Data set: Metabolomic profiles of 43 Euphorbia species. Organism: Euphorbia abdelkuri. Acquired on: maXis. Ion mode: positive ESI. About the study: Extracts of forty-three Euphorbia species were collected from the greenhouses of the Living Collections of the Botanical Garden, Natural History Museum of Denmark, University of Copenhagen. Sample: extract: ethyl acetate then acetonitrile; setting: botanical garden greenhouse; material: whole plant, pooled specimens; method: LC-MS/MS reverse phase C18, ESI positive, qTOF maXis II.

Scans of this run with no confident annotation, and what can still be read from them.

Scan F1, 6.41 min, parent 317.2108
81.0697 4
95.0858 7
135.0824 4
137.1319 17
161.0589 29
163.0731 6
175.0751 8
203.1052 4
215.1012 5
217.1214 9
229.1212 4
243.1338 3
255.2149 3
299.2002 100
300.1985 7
The ion is C20H29O3+. A better scan would help confirm this.

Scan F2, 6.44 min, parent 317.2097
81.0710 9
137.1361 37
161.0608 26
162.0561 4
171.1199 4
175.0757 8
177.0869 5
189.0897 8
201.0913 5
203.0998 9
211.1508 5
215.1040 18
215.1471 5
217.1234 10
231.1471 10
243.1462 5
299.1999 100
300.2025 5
Ion C20H29O3+, likely [M+H]+ of C20H28O3; structure open. Likely class: Prenol lipids.
Peak formulas, by exact mass: 189.0897 C12H13O2+ (loss of C8H16O) | 299.1999 C20H27O2+ (loss of H2O)

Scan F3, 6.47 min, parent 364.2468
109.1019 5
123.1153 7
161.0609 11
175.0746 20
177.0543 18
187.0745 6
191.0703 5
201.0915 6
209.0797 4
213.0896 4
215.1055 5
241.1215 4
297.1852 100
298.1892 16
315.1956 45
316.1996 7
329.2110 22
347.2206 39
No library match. Formula: undetermined. Precursor loses NH3 to 347.2206. Small ions: 123.1153 C9H15+.

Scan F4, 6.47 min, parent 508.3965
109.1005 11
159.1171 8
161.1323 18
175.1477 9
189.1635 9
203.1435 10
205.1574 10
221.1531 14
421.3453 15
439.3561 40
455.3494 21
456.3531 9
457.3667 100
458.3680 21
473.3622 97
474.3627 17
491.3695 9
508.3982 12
Ion C30H54NO5+, likely [M+NH4]+ of C30H50O5; structure open.

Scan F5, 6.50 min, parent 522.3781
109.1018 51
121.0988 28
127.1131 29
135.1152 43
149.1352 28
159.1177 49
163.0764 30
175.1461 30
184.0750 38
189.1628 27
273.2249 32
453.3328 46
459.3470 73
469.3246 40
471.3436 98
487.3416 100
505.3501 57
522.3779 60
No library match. Formula: undetermined. Precursor loses NH3 to 505.3501, H2O + NH3 to 487.3416. Small ions: 135.1152 C10H15+.

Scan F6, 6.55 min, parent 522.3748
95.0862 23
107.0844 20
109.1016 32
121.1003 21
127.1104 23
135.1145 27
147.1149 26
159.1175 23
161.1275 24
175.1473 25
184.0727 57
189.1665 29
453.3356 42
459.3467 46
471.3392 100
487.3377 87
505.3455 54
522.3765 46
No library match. Formula: undetermined. Precursor loses H2O + NH3 to 487.3377. Small ions: 161.1275 C7H17N2O2+, 107.0844 C8H11+.

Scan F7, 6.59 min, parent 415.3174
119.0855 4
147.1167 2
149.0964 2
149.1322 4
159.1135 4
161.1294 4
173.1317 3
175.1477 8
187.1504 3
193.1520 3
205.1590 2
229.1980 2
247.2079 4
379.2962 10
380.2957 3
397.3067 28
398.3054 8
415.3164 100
The ion is C27H43O3+. A better scan would help confirm this.
Peak formulas, by exact mass: 119.0855 C9H11+ | 147.1167 C11H15+ | 173.1317 C13H17+ | 175.1477 C13H19+ | 379.2962 C27H39O+ (loss of 2 H2O) | 397.3067 C27H41O2+ (loss of H2O) | 415.3164 precursor

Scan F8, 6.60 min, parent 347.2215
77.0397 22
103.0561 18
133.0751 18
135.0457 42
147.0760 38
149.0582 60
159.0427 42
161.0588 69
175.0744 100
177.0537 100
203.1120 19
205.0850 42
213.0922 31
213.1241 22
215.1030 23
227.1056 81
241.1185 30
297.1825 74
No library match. Ranked ion formulas (unconfirmed): C21H31O4+, score 0.22. Small ions: 133.0751 C8H9N2+.

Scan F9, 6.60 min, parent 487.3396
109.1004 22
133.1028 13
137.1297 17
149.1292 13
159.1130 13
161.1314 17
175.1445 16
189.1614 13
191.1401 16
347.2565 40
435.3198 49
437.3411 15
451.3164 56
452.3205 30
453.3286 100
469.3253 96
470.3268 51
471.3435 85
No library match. Formula: undetermined. Precursor loses 2 H2O to 451.3164. Small ions: 161.1314 C12H17+, 109.1004 C8H13+.

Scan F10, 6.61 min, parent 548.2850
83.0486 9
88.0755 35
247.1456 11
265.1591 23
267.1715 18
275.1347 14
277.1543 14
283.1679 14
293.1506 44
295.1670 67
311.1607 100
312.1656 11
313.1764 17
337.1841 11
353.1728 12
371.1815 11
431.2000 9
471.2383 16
Best ion formula, uncertain: C29H42NO9+. The call may need more than this one scan.
Peak formulas, by exact mass: 83.0486 C5H7O+ | 247.1456 C19H19+ | 267.1715 C19H23O+ | 283.1679 C19H23O2+ | 293.1506 C20H21O2+ | 295.1670 C20H23O2+ | 311.1607 C20H23O3+ | 313.1764 C20H25O3+ | 337.1841 C15H29O8+ | 353.1728 C22H25O4+ (loss of C7H17NO5) | 371.1815 C22H27O5+ (loss of C7H15NO4)

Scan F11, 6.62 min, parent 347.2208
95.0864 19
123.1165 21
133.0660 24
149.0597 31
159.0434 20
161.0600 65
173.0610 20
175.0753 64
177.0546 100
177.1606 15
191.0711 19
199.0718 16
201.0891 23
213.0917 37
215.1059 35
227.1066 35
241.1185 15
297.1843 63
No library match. Formula: undetermined. Small ions: 123.1165 C9H15+.

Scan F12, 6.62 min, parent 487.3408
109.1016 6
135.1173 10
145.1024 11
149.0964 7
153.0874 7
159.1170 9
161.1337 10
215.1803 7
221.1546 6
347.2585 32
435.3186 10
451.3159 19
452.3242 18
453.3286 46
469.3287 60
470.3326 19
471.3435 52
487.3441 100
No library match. Formula: undetermined. Precursor loses H2O to 469.3287.

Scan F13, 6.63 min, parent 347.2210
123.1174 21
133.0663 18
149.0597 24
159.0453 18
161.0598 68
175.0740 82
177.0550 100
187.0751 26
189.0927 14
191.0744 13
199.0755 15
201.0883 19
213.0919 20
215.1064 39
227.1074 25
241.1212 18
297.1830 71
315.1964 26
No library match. Formula: undetermined.

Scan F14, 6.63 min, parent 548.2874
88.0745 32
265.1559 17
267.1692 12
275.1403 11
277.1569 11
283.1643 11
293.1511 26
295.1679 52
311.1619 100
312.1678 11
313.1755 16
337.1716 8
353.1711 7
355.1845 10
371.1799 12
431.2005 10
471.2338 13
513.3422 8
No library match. Formula: undetermined. Small ions: 88.0745 C4H10NO+.

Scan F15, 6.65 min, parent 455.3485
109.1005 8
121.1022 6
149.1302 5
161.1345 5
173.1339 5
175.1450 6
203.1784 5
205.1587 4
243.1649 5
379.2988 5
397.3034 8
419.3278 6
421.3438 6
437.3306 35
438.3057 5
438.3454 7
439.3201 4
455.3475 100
The ion is C30H47O3+.

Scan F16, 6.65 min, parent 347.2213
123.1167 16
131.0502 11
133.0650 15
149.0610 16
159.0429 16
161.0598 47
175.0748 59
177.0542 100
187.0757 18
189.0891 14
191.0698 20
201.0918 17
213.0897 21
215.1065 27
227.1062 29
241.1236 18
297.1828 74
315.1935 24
Best ion formula, uncertain: C21H31O4+.
Peak formulas, by exact mass: 123.1167 C9H15+ | 159.0429 C10H7O2+ (loss of C11H24O2) | 175.0748 C11H11O2+ (loss of C10H20O2) | 177.0542 C10H9O3+ (loss of C11H22O) | 189.0891 C12H13O2+ (loss of C9H18O2) | 191.0698 C11H11O3+ (loss of C10H20O) | 297.1828 C20H25O2+ (loss of CH6O2) | 315.1935 C20H27O3+ (loss of CH4O)

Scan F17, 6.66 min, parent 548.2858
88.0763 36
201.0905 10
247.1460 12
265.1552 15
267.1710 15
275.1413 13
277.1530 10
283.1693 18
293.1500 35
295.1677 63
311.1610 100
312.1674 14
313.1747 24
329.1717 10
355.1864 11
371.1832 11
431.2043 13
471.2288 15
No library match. Formula: undetermined.

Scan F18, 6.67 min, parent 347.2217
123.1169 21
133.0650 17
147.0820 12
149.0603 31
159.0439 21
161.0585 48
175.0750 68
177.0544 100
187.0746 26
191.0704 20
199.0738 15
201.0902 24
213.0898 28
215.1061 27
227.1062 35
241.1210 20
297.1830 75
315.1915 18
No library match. Formula: undetermined.

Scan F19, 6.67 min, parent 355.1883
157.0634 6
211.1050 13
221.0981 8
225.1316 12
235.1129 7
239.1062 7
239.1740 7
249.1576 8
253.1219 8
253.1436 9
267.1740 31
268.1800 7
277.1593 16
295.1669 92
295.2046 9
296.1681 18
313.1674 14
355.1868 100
The ion is C22H27O4+. A better scan would help confirm this.

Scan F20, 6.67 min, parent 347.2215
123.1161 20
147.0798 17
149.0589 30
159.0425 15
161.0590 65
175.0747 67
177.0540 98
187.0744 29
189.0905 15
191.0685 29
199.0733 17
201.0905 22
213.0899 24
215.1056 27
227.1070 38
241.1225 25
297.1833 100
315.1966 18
Best ion formula, uncertain: C21H31O4+.
Peak formulas, by exact mass: 123.1161 C9H15+ | 147.0798 C10H11O+ | 149.0589 C9H9O2+ (loss of C12H22O2) | 159.0425 C10H7O2+ (loss of C11H24O2) | 161.0590 C10H9O2+ (loss of C11H22O2) | 175.0747 C11H11O2+ (loss of C10H20O2) | 177.0540 C10H9O3+ (loss of C11H22O) | 187.0744 C12H11O2+ (loss of C9H20O2) | 189.0905 C12H13O2+ (loss of C9H18O2) | 191.0685 C11H11O3+ (loss of C10H20O) | 201.0905 C13H13O2+ (loss of C8H18O2) | 215.1056 C14H15O2+ (loss of C7H16O2) | 297.1833 C20H25O2+ (loss of CH6O2)

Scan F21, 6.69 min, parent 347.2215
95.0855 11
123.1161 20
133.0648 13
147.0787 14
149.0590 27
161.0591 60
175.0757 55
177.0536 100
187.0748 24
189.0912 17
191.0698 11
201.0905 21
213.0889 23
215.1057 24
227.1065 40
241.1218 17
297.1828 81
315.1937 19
Best ion formula, uncertain: C21H31O4+.
Peak formulas, by exact mass: 95.0855 C7H11+ | 123.1161 C9H15+ | 133.0648 C9H9O+ | 147.0787 C10H11O+ | 149.0590 C9H9O2+ (loss of C12H22O2) | 161.0591 C10H9O2+ (loss of C11H22O2) | 177.0536 C10H9O3+ (loss of C11H22O) | 187.0748 C12H11O2+ (loss of C9H20O2) | 191.0698 C11H11O3+ (loss of C10H20O) | 201.0905 C13H13O2+ (loss of C8H18O2) | 215.1057 C14H15O2+ (loss of C7H16O2) | 297.1828 C20H25O2+ (loss of CH6O2) | 315.1937 C20H27O3+ (loss of CH4O)

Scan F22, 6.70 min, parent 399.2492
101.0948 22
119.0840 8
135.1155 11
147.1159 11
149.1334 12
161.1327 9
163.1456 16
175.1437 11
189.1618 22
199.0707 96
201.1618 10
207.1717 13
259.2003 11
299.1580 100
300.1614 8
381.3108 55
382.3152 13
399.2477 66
Best ion formula, uncertain: C18H40O7P+.

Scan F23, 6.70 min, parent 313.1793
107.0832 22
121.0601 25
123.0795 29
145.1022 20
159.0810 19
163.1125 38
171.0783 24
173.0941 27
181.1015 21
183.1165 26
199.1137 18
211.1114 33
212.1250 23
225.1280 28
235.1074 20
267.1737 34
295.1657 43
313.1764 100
Best ion formula, uncertain: C20H25O3+.

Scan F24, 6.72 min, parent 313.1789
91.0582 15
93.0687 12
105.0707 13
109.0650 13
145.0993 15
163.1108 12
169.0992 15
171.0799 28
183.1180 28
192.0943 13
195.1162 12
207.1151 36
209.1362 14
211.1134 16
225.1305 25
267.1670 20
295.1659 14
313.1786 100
Best ion formula, uncertain: C20H25O3+.

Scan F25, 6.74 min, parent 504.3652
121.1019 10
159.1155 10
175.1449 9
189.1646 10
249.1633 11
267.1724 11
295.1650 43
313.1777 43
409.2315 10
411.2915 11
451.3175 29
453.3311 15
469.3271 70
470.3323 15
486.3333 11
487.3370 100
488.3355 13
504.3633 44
Best ion formula, uncertain: C30H50NO5+.
Chance of each structure for C30H46O5 [M+NH4]+: Quillaic acid, CC1(C)CCC2(C(=O)O)C(O)CC3(C)C(=CCC4C5(C)CCC(O)C(C)(C=O)C5CCC43C)C2C1, p=0.18 | none of these, p=0.82
Peak formulas, by exact mass: 159.1155 C12H15+ | 249.1633 C19H21+ | 267.1724 C19H23O+ | 451.3175 C30H43O3+ (loss of 2 H2O + NH3) | 469.3271 C30H45O4+ (loss of H2O + NH3) | 487.3370 C30H47O5+ (loss of NH3) | 488.3355 C29H46NO5+ (loss of CH4) | 504.3633 precursor
